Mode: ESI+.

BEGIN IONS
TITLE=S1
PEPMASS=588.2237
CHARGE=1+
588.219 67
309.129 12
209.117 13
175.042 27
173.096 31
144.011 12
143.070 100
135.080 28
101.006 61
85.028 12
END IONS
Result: Low-mass fragments fit 85.028 C4H5O2+. Formula candidates: C28H39NNaO9S+ 0.10. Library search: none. Observed at 237 s.

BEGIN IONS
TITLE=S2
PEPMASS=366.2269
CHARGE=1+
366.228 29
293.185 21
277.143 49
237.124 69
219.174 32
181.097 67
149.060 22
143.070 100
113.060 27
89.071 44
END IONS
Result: Best ion formula, uncertain: C20H32NO5+. This scan alone may not settle the call. Observed at 252 s.
Fragment ions: 113.060 = C6H9O2+; 143.070 = C7H11O3+; 149.060 = C9H9O2+; 219.174 = C15H23O+; 277.143 = C16H21O4+ loss of C4H11NO; 366.228 = precursor

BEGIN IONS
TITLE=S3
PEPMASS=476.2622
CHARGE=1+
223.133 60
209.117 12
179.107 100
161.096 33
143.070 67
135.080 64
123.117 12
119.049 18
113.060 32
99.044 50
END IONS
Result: C26H38NO7+; most likely C26H34O7 as [M+NH4]+. No structure assigned. This scan alone may not settle the call. Observed at 263 s.
Fragment ions: 99.044 = C5H7O2+; 113.060 = C6H9O2+; 119.049 = C8H7O+; 123.117 = C9H15+; 135.080 = C9H11O+; 143.070 = C7H11O3+; 161.096 = C11H13O+; 179.107 = C11H15O2+; 209.117 = C12H17O3+; 223.133 = C13H19O3+
Structure candidates for C26H34O7 [M+NH4]+, most likely first: CC=CC(=O)OCC(O)COc1ccc(C(C)(C)c2ccc(OCC(O)COC)cc2)cc1 (10%); C=C(C)C(=O)OCC(O)COc1ccc(C(C)(C)c2ccc(OCC(O)COC)cc2)cc1 (in silico) (8%); something else (82%)

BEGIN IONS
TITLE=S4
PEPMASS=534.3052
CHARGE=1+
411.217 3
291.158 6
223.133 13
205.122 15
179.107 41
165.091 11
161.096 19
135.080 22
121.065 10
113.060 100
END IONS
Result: Best ion formula, uncertain: C29H44NO8+. Observed at 267 s.
Fragment ions: 113.060 = C6H9O2+; 121.065 = C8H9O+; 135.080 = C9H11O+; 161.096 = C11H13O+; 165.091 = C10H13O2+; 179.107 = C11H15O2+; 205.122 = C13H17O2+; 223.133 = C13H19O3+; 291.158 = C17H23O4+

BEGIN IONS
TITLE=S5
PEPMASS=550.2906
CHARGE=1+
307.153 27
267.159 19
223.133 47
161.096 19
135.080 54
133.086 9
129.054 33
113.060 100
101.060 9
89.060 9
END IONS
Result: Low-mass fragments fit 89.060 C4H9O2+. Formula candidates: C29H45NO7P+ 0.23. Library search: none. Observed at 272 s.

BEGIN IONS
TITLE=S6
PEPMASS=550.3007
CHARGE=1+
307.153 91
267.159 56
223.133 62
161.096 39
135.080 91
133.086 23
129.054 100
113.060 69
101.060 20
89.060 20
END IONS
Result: C29H44NO9+; most likely C29H40O9 as [M+NH4]+. No structure assigned. Observed at 273 s.
Fragment ions: 89.060 = C4H9O2+; 101.060 = C5H9O2+; 113.060 = C6H9O2+; 129.054 = C6H9O3+; 133.086 = C6H13O3+; 135.080 = C9H11O+; 161.096 = C11H13O+; 223.133 = C13H19O3+; 267.159 = C15H23O4+; 307.153 = C17H23O5+

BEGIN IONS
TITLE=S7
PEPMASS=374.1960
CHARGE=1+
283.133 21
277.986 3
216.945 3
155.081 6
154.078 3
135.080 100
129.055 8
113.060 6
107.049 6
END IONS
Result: Best ion formula, uncertain: C21H28NO5+. Observed at 274 s.
Fragment ions: 107.049 = C7H7O+; 113.060 = C6H9O2+; 129.055 = C6H9O3+; 135.080 = C9H11O+; 283.133 = C18H19O3+ loss of C3H9NO2

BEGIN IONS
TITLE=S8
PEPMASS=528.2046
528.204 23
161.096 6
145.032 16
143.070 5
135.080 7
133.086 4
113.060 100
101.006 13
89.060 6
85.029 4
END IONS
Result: Formula candidates: C28H34NO7S+ 0.66. If right, neutral C28H33NO7S, [M+H]+. Under C28H34NO7S+: fragment formulas: 161.096 C11H13O+, 145.032 C6H9O2S+, 143.070 C7H11O3+, 135.080 C9H11O+, 113.060 C6H9O2+, 101.006 C4H5OS+. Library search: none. Observed at 279 s.

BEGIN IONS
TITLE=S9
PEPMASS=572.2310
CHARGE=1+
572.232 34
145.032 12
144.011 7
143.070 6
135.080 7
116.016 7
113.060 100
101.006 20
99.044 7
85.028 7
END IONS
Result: Low-mass fragments fit 143.070 C7H11O3+, 135.080 C9H11O+, 99.044 C5H7O2+, 85.028 C4H5O2+. Formula: undetermined. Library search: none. Observed at 281 s.

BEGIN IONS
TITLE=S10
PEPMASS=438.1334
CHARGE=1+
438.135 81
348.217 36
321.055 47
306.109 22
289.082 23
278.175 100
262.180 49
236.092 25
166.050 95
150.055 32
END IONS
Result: Formula candidates: C19H24N3O7S+ 0.64. If right, neutral C19H23N3O7S, [M+H]+. Under C19H24N3O7S+: fragments: 321.055 C14H13N2O5S+, 306.109 C14H16N3O5+, 289.082 C14H13N2O5+, 278.175 C16H24NO3+, 262.180 C16H24NO2+, 236.092 C12H14NO4+, 166.050 C8H8NO3+, 150.055 C8H8NO2+. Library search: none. Observed at 288 s.

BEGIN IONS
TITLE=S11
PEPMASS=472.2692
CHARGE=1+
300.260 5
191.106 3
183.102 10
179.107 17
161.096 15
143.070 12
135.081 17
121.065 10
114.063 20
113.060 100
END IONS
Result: Tentatively C=C(C)OCOCCOc1ccc(C(C)(C)c2ccc(OCCOC(=O)C(=C)C)cc2)cc1 or a related isomer (C27H34O6, [M+NH4]+). Observed at 291 s.
Fragment ions: 113.060 = C6H9O2+; 121.065 = C8H9O+; 135.081 = C9H11O+; 143.070 = C7H11O3+; 161.096 = C11H13O+; 179.107 = C11H15O2+; 183.102 = C10H15O3+

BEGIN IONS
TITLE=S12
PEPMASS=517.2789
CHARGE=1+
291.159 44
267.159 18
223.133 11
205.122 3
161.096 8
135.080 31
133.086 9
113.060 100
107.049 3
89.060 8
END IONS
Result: Best ion formula, uncertain: C29H41O8+. Observed at 295 s.
Fragment ions: 113.060 = C6H9O2+; 135.080 = C9H11O+; 161.096 = C11H13O+; 223.133 = C13H19O3+; 267.159 = C15H23O4+; 291.159 = C17H23O4+

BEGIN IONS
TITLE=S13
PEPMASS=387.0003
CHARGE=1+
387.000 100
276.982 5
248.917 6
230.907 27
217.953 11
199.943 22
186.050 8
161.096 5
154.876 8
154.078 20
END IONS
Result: Reads as inorganic or metal-containing ion. Observed at 295 s.

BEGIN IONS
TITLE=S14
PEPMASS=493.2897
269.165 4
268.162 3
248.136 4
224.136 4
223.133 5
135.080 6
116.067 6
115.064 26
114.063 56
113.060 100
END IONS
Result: Best ion formula, uncertain: C26H41N2O7+. This ion alone may not settle the call. Observed at 298 s.
Fragment ions: 113.060 = C6H9O2+; 135.080 = C9H11O+; 223.133 = C13H19O3+; 269.165 = C17H21N2O+

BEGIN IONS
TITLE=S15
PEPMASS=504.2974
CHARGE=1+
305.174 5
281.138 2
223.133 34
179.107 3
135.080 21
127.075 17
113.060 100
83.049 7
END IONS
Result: C28H42NO7+; most likely C28H38O7 as [M+NH4]+. No structure assigned. Observed at 301 s.
Fragment ions: 83.049 = C5H7O+; 113.060 = C6H9O2+; 127.075 = C7H11O2+; 135.080 = C9H11O+; 223.133 = C13H19O3+; 305.174 = C18H25O4+

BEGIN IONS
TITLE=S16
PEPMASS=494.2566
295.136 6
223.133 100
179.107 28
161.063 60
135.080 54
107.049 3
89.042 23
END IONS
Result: Formula candidates: C26H40NO6S+ 0.81. If right, neutral C26H39NO6S, [M+H]+. Under C26H40NO6S+: main product ions: 295.136 C16H23O3S+, 223.133 C13H19O3+, 179.107 C11H15O2+, 161.063 C7H13O2S+, 135.080 C9H11O+, 89.042 C4H9S+. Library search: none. Observed at 313 s.

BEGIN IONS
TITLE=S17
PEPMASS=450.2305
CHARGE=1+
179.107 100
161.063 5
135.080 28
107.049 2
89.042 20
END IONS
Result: Formula candidates: C24H36NO5S+ 0.84. Under C24H36NO5S+: fragments: 179.107 C11H15O2+, 161.063 C7H13O2S+, 135.080 C9H11O+, 89.042 C4H9S+. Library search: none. Observed at 315 s.

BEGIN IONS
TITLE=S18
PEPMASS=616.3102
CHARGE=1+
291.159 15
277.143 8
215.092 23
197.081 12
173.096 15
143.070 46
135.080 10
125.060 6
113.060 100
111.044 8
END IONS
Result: C33H46NO10+; most likely C33H42O10 as [M+NH4]+. No structure assigned. Observed at 318 s.
Fragment ions: 111.044 = C6H7O2+; 113.060 = C6H9O2+; 125.060 = C7H9O2+; 135.080 = C9H11O+; 143.070 = C7H11O3+; 173.096 = C12H13O+; 197.081 = C10H13O4+; 215.092 = C10H15O5+; 277.143 = C16H21O4+; 291.159 = C17H23O4+

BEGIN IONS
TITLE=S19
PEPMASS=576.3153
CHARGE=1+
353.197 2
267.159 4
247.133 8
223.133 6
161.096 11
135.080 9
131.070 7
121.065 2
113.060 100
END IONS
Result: C31H46NO9+; most likely C31H42O9 as [M+NH4]+. No structure assigned. This scan alone may not settle the call. Observed at 324 s.
Fragment ions: 113.060 = C6H9O2+; 131.070 = C6H11O3+; 135.080 = C9H11O+; 161.096 = C11H13O+; 223.133 = C13H19O3+; 247.133 = C15H19O3+; 267.159 = C15H23O4+
Structure candidates for C31H42O9 [M+NH4]+, most likely first: C=C(C)C(=O)OCCOCCOCCOc1ccc(C(C)(C)c2ccc(OCCOCCOC(C)=O)cc2)cc1 (in silico) (10%); C=C(C)C(=O)OCCOCCOc1ccc(C(C)(C)c2ccc(OCCOCCOCCOC(C)=O)cc2)cc1 (in silico) (7%); something else (83%)

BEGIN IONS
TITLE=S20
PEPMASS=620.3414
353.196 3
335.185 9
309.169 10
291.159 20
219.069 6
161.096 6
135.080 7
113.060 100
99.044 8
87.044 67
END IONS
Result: C33H50NO10+; most likely C33H46O10 as [M+NH4]+. No structure assigned. Likely class: Benzene and substituted derivatives. Observed at 328 s.
Fragment ions: 87.044 = C4H7O2+; 99.044 = C5H7O2+; 113.060 = C6H9O2+; 135.080 = C9H11O+; 161.096 = C11H13O+; 291.159 = C17H23O4+; 309.169 = C17H25O5+; 335.185 = C19H27O5+

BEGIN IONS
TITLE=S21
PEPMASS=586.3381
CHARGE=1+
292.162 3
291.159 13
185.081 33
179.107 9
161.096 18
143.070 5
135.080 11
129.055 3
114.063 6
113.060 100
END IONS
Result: Formula candidates: C33H48NO8+ 0.46. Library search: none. Observed at 329 s.

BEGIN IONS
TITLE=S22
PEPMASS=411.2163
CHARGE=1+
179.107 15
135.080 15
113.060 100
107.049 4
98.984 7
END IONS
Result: Best ion formula, uncertain: C25H31O5+. Observed at 330 s.
Fragment ions: 113.060 = C6H9O2+; 135.080 = C9H11O+; 179.107 = C11H15O2+
Structure candidates for C25H30O5 [M+H]+, most likely first: C=C(C)C(=O)OCCOCCOc1ccc(C(=O)c2ccccc2C(C)(C)C)cc1 (11%); something else (89%)

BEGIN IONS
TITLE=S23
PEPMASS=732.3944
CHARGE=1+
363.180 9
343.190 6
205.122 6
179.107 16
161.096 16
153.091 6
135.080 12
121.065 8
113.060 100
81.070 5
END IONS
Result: C39H58NO12+; most likely C39H54O12 as [M+NH4]+. No structure assigned. Likely class: Benzene and substituted derivatives. Observed at 335 s.
Fragment ions: 81.070 = C6H9+; 113.060 = C6H9O2+; 121.065 = C8H9O+; 135.080 = C9H11O+; 153.091 = C9H13O2+; 161.096 = C11H13O+; 179.107 = C11H15O2+; 205.122 = C13H17O2+; 343.190 = C21H27O4+; 363.180 = C20H27O6+

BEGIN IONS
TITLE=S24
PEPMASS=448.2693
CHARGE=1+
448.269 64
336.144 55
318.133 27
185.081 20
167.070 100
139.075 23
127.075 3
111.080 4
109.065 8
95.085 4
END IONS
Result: C25H38NO6+; most likely C25H37NO6 as [M+H]+. No structure assigned. Observed at 341 s.
Fragment ions: 109.065 = C7H9O+; 111.080 = C7H11O+; 139.075 = C8H11O2+; 167.070 = C9H11O3+; 185.081 = C9H13O4+; 318.133 = C17H20NO5+; 336.144 = C17H22NO6+; 448.269 = precursor

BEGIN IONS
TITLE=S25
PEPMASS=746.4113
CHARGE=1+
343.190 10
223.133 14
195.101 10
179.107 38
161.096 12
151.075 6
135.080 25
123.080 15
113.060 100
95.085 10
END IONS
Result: Best ion formula, uncertain: C40H60NO12+. Observed at 342 s.
Fragment ions: 95.085 = C7H11+; 113.060 = C6H9O2+; 123.080 = C8H11O+; 135.080 = C9H11O+; 151.075 = C9H11O2+; 161.096 = C11H13O+; 179.107 = C11H15O2+; 195.101 = C11H15O3+; 223.133 = C13H19O3+; 343.190 = C21H27O4+

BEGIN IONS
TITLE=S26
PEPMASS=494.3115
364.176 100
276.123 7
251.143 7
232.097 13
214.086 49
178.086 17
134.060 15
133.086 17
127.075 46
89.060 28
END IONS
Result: Formula candidates: C27H44NO7+ 0.79. Under C27H44NO7+: fragment formulas: 364.176 C19H26NO6+, 276.123 C15H18NO4+, 251.143 C18H19O+, 232.097 C13H14NO3+, 214.086 C13H12NO2+, 178.086 C10H12NO2+, 134.060 C8H8NO+, 127.075 C7H11O2+. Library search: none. Observed at 346 s.

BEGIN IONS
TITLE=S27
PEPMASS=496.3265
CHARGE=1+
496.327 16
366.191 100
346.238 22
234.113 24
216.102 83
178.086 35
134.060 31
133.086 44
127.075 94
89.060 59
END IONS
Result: C27H46NO7+; most likely C27H45NO7 as [M+H]+. No structure assigned. Observed at 347 s.
Fragment ions: 127.075 = C7H11O2+; 134.060 = C8H8NO+; 178.086 = C10H12NO2+; 216.102 = C13H14NO2+; 234.113 = C13H16NO3+; 346.238 = C21H32NO3+; 366.191 = C19H28NO6+; 496.327 = precursor

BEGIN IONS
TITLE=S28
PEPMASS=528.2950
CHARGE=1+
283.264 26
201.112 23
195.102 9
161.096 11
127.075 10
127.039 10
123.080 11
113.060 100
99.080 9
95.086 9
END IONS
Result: C30H42NO7+; most likely C30H38O7 as [M+NH4]+. No structure assigned. Observed at 348 s.
Fragment ions: 95.086 = C7H11+; 99.080 = C6H11O+; 113.060 = C6H9O2+; 123.080 = C8H11O+; 127.039 = C6H7O3+; 127.075 = C7H11O2+; 161.096 = C11H13O+; 195.102 = C11H15O3+; 201.112 = C10H17O4+; 283.264 = C18H35O2+

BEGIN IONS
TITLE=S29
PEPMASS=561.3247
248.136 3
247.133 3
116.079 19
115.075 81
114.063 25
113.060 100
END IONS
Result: Low-mass fragments fit 115.075 C6H11O2+, 113.060 C6H9O2+. Formula: undetermined. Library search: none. Observed at 362 s.

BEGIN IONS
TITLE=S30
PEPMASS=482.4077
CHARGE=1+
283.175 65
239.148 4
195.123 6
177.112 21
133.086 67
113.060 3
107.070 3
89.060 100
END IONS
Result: C25H56NO7+; most likely C25H52O7 as [M+NH4]+. No structure assigned. Observed at 362 s.
Fragment ions: 195.123 = C8H19O5+; 239.148 = C10H23O6+; 283.175 = C12H27O7+
Structure candidates for C25H52O7 [M+NH4]+, most likely first: CCCCCCCCCCCCCOCCOCCOCCOCCOCCOCCO (27%); CCCCCCCCCCCC(C)OCCOCCOCCOCCOCCOCCO (in silico) (8%); something else (65%)

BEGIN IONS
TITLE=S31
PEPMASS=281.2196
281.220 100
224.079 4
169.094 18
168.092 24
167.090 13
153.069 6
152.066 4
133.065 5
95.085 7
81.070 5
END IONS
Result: Low-mass fragments fit 81.070 C6H9+. Formula: undetermined. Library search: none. Observed at 380 s.

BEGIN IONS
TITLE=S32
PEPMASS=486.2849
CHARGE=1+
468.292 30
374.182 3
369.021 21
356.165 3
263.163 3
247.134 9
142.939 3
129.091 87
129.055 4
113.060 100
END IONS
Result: Best ion formula, uncertain: C28H40NO6+. Observed at 384 s.
Fragment ions: 113.060 = C6H9O2+; 129.091 = C7H13O2+; 247.134 = C15H19O3+
Structure candidates, most likely first: C=C(C)C(=O)OCCOc1ccc(C(C)(C)c2ccc(OCCOC(=O)C(C)(C)C)cc2)cc1 as [M+NH4]+ (12%); CC1=CCC(c2ccc3oc(C)nc3c2)OC(=O)CC(O)C(C)(C)C(=O)C(C)C(O)C(C)CCC1 as [M+H]+ (5%); something else (83%)

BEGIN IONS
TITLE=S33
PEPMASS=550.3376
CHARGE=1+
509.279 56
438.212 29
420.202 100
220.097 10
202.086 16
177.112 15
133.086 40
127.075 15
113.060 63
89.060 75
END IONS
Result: Formula candidates: C30H48NO8+ 0.59. Under C30H48NO8+: assigned ions: 438.212 C22H32NO8+, 420.202 C22H30NO7+, 220.097 C12H14NO3+, 202.086 C12H12NO2+, 127.075 C7H11O2+, 113.060 C6H9O2+. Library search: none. Observed at 384 s.

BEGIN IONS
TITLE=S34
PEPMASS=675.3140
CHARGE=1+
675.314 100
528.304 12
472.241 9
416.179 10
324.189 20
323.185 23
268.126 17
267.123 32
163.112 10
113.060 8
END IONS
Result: Low-mass fragments fit 163.112 C11H15O+, 113.060 C6H9O2+. Formula candidates: C37H48NaO10+ 0.08. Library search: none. Observed at 385 s.

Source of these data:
Organism: Homo sapiens
Acquired on: Q Exactive
Clinical group: no disease reported
Extract: methanol-water (1:1)
Method: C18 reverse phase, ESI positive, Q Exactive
Material: tooth powder
Data set: phase2 1000 teeth
MassIVE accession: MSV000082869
